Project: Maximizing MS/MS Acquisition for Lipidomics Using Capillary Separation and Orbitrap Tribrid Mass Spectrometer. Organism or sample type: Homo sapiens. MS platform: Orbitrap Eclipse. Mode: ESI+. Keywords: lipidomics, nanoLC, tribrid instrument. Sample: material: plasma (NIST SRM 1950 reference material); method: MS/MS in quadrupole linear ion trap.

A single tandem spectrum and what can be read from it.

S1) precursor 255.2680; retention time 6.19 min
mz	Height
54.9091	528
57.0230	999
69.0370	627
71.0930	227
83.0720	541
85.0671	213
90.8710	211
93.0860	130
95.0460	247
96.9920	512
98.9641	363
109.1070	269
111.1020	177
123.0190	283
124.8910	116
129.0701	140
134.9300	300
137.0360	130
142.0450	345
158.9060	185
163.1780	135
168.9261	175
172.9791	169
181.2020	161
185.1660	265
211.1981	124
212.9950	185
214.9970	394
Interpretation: No formula scored well. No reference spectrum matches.
